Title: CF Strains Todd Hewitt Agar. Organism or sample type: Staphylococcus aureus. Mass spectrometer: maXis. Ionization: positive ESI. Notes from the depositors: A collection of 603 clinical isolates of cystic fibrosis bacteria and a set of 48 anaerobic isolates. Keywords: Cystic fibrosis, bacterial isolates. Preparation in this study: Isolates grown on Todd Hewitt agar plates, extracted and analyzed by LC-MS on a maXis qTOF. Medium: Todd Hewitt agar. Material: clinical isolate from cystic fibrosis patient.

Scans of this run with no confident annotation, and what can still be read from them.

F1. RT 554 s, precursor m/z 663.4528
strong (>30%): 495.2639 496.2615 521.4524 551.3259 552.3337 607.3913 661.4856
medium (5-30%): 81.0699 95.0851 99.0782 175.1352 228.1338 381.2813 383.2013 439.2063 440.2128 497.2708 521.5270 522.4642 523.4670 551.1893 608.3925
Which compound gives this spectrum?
Ion C42H64O4P+, likely [M+H]+ of C42H63O4P; structure open. Likely class: Organic phosphoric acids and derivatives.
Fragment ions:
- m/z 81.0699 C6H9+
- m/z 95.0851 C7H11+
- m/z 495.2639 C30H40O4P+ (loss of C12H24)
- m/z 551.3259 C34H48O4P+ (loss of C8H16)
- m/z 607.3913 C38H56O4P+ (loss of C4H8)
Candidates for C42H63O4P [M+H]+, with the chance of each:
- Tris(2,4-di-tert-butylphenyl)phosphate, CC(C)(C)c1ccc(OP(=O)(Oc2ccc(C(C)(C)C)cc2C(C)(C)C)Oc2ccc(C(C)(C)C)cc2C(C)(C)C)c(C(C)(C)C)c1, p=0.43
- tris(2,6-ditert-butylphenyl) phosphate, CC(C)(C)c1cccc(C(C)(C)C)c1OP(=O)(Oc1c(C(C)(C)C)cccc1C(C)(C)C)Oc1c(C(C)(C)C)cccc1C(C)(C)C, p=0.08
- not listed, p=0.49

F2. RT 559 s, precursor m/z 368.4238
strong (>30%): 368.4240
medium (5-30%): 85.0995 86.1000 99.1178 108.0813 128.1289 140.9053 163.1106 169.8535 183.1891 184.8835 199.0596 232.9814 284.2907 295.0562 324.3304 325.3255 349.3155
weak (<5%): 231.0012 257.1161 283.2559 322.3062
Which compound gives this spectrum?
Tentative composition C25H54N+. This scan alone may not settle the call.

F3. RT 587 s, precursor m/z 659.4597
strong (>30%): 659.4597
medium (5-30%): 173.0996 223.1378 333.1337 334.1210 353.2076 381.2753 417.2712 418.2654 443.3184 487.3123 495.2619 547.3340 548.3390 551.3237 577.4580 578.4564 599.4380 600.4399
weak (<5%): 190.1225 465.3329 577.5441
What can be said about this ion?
Ion C36H64N2NaO7+, likely [M+Na]+ of C36H64N2O7; structure open. This scan alone may not settle the call.
Fragment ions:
- m/z 190.1225 C12H16NO+
- m/z 487.3123 C26H44N2NaO5+ (loss of C10H20O2)
- m/z 547.3340 C28H48N2NaO7+ (loss of C8H16)
- m/z 599.4380 C34H60N2NaO5+ (loss of C2H4O2)
- m/z 659.4597 precursor

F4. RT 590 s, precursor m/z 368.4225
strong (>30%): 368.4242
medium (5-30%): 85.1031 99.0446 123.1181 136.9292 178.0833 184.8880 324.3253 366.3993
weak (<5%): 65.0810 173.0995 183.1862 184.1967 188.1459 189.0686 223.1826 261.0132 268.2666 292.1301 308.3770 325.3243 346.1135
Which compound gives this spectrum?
Tentative composition C25H54N+. This scan alone may not settle the call.

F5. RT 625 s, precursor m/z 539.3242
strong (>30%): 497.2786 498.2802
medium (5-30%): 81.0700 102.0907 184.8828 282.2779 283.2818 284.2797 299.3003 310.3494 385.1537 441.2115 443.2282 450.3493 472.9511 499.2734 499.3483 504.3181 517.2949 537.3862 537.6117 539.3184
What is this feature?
The ion is C31H49NaO4P+. This ion alone may not settle the call.

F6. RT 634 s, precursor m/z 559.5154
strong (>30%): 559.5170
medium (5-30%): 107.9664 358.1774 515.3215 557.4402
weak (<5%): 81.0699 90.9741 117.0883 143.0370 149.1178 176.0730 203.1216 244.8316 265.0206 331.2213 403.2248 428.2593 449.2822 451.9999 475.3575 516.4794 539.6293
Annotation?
Tentative composition C34H68N2NaO2+. This ion alone may not settle the call.

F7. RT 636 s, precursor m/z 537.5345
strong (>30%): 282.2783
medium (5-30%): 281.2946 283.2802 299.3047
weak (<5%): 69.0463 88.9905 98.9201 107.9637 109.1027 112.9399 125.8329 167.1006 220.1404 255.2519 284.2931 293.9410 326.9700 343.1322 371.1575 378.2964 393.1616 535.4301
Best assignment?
Tentatively N-[2-(hexadecanoylamino)ethyl]hexadecanamide, CCCCCCCCCCCCCCCC(=O)NCCNC(=O)CCCCCCCCCCCCCCC or a related isomer (C34H68N2O2, [M+H]+). Likely class: Fatty Acyls.
Fragment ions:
- m/z 281.2946 C18H37N2+
- m/z 282.2783 C18H36NO+
- m/z 299.3047 C18H39N2O+
Candidates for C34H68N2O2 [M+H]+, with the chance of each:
- N-[2-(hexadecanoylamino)ethyl]hexadecanamide, CCCCCCCCCCCCCCCC(=O)NCCNC(=O)CCCCCCCCCCCCCCC, p=0.67
- not listed, p=0.33

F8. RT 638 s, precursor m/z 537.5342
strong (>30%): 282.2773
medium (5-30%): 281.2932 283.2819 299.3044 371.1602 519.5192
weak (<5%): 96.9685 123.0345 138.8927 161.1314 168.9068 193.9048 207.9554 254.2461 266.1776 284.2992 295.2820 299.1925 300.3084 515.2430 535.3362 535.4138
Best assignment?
Tentative composition C34H69N2O2+. This scan alone may not settle the call.
Fragment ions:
- m/z 161.1314 C12H17+
- m/z 254.2461 C16H32NO+
- m/z 281.2932 C18H37N2+
- m/z 282.2773 C18H36NO+
- m/z 299.3044 C18H39N2O+
- m/z 519.5192 C34H67N2O+ (loss of H2O)
Candidates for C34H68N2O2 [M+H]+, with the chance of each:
- N-[2-(hexadecanoylamino)ethyl]hexadecanamide, CCCCCCCCCCCCCCCC(=O)NCCNC(=O)CCCCCCCCCCCCCCC, p=0.21
- 2-hexyl-N-[2-(2-hexyldecanoylamino)ethyl]decanamide, CCCCCCCCC(CCCCCC)C(=O)NCCNC(=O)C(CCCCCC)CCCCCCCC, p=0.04
- not listed, p=0.75

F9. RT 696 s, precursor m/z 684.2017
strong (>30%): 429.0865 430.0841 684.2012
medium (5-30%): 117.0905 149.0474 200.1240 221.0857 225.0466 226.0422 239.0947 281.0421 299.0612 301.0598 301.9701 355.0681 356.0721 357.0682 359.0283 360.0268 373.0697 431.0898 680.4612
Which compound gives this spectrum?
Likely siloxane background ion. This scan alone may not settle the call.

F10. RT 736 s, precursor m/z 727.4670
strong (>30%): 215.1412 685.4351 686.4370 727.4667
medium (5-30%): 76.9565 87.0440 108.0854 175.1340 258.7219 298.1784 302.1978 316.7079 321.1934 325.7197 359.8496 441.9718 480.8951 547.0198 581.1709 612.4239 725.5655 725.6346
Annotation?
Fragments with one fitting formula: 87.0440 C4H7O2+. Formula: undetermined. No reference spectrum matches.

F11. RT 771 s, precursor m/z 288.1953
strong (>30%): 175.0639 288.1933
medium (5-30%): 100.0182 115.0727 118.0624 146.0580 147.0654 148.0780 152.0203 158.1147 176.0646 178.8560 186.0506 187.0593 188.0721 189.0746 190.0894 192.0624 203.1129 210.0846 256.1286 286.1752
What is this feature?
The ion is C18H26NO2+.
